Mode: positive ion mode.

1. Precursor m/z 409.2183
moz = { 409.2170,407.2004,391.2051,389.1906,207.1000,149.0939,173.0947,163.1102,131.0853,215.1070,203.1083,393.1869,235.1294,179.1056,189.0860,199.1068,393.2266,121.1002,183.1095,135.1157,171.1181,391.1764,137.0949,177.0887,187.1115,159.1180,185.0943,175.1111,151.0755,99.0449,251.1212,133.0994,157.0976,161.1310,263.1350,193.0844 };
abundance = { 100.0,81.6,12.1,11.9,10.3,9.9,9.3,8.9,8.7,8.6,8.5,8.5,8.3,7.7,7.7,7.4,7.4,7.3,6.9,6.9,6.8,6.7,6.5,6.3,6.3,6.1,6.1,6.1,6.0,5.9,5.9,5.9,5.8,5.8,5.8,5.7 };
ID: Tentative composition C20H34NaO7+. This scan alone may not settle the call. Eluted at 213 s.

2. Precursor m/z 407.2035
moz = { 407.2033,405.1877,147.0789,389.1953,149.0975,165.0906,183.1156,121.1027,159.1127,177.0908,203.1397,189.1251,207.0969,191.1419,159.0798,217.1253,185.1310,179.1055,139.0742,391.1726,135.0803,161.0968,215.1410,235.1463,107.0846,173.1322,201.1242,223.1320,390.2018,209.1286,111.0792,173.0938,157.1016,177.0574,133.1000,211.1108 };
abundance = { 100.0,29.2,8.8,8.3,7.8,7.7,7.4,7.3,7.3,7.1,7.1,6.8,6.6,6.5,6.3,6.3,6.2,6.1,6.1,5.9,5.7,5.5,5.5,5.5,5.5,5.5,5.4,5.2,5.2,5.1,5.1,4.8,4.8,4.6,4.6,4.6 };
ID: Tentative composition C20H32NaO7+. Eluted at 215 s.

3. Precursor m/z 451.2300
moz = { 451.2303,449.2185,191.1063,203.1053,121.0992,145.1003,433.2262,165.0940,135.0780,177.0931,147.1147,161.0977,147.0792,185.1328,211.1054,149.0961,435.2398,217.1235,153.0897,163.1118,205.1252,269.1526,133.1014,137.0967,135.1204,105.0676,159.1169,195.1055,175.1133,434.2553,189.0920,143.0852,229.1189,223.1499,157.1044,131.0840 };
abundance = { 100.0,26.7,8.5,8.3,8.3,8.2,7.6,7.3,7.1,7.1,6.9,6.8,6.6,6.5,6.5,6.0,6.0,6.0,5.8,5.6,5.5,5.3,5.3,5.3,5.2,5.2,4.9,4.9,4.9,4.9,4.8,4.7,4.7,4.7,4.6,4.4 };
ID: Tentative composition C24H35O8+. This scan alone may not settle the call. Eluted at 216 s.

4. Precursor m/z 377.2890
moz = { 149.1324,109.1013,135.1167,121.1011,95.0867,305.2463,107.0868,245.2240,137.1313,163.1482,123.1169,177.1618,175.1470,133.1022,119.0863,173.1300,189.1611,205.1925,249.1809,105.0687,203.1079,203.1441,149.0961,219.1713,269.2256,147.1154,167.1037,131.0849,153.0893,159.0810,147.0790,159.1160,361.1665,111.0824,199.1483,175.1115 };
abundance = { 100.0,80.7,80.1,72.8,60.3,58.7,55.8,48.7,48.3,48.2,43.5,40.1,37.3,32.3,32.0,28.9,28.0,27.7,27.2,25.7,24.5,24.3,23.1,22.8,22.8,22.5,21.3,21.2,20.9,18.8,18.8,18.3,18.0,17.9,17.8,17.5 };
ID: Tentative composition C20H41O6+. Another ion of the same compound would help confirm this. Eluted at 218 s.

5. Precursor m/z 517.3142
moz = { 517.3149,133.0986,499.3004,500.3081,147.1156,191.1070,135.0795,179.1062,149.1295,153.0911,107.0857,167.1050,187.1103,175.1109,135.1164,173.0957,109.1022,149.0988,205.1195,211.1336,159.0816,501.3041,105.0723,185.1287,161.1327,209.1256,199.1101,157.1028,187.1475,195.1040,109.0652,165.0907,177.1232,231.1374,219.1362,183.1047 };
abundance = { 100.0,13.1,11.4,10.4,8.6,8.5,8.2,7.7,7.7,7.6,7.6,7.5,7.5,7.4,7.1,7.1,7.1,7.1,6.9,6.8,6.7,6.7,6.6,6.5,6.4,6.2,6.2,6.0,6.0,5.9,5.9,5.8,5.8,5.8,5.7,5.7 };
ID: Ion formula C30H45O7+; adduct and structure open. This scan alone may not settle the call. Eluted at 219 s.

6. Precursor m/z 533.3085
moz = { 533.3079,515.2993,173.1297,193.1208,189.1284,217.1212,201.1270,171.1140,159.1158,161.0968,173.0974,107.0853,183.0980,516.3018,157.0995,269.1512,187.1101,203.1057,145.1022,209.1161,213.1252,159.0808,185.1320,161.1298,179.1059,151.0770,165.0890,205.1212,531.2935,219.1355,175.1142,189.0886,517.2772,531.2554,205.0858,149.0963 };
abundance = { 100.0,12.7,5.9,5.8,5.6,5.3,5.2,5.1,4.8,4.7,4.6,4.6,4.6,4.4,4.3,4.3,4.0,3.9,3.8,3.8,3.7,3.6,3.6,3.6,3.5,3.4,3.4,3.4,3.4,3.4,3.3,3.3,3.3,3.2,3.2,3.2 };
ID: Tentative composition C28H46NaO8+. Confidence 0.79. Eluted at 221 s.
Peak assignments: 107.0853 C8H11+; 149.0963 C10H13O+; 159.0808 C11H11O+; 159.1158 C12H15+; 161.0968 C11H13O+; 165.0890 C8H14NaO2+; 179.1059 C11H15O2+; 183.0980 C8H16NaO3+; 185.1320 C14H17+; 187.1101 C11H16NaO+; 189.0886 C10H14NaO2+; 201.1270 C14H17O+; 203.1057 C13H15O2+; 205.0858 C12H13O3+; 205.1212 C13H17O2+; 209.1161 C12H17O3+; 213.1252 C13H18NaO+; 217.1212 C14H17O2+; 219.1355 C12H20NaO2+; 269.1512 C16H22NaO2+; 515.2993 C28H44NaO7+ loss of H2O; 517.2772 C27H42NaO8+ loss of CH4; 533.3079 C28H46NaO8+ (precursor)

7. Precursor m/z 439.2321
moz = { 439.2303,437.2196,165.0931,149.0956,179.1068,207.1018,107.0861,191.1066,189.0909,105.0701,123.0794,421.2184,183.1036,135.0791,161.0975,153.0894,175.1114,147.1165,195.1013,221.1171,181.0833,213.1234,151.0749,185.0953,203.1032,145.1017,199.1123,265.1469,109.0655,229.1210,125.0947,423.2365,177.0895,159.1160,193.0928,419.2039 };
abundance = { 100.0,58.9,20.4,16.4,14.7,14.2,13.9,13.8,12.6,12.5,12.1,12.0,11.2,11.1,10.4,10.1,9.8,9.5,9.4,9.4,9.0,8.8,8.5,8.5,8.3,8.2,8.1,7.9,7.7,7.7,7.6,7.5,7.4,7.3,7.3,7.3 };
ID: Tentative composition C21H36NaO8+. This scan alone may not settle the call. Confidence 0.75. Eluted at 223 s.
Peak assignments: 105.0701 C8H9+; 107.0861 C8H11+; 109.0655 C7H9O+; 123.0794 C8H11O+; 149.0956 C10H13O+; 151.0749 C9H11O2+; 153.0894 C7H14NaO2+; 159.1160 C12H15+; 175.1114 C12H15O+; 179.1068 C11H15O2+; 181.0833 C8H14NaO3+; 185.0953 C13H13O+; 189.0909 C12H13O2+; 191.1066 C12H15O2+; 195.1013 C11H15O3+; 199.1123 C14H15O+; 203.1032 C11H16NaO2+; 207.1018 C12H15O3+; 221.1171 C13H17O3+; 229.1210 C15H17O2+; 421.2184 C21H34NaO7+ loss of H2O; 439.2303 C21H36NaO8+ (precursor)

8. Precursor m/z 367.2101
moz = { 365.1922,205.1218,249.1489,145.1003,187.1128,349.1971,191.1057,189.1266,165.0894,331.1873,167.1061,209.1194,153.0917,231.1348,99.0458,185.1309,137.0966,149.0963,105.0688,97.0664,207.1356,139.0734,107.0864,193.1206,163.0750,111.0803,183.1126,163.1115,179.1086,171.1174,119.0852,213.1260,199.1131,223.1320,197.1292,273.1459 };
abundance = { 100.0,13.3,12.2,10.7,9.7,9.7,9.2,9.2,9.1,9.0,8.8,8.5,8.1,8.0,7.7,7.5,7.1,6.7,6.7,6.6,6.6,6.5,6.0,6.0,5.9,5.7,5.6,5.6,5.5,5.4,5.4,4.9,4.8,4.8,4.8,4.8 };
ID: Tentative composition C20H31O6+. Some main peaks are unassigned, so the spectrum may be mixed. Eluted at 224 s.

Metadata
Species: Atta texana
Instrument: maXis
Sample metadata: material: fungus garden; setting: fungus garden layer C; extract: dichloromethane-methanol (2:1); method: C18 reversed phase LC, maXis Q-TOF, ESI positive
Dataset: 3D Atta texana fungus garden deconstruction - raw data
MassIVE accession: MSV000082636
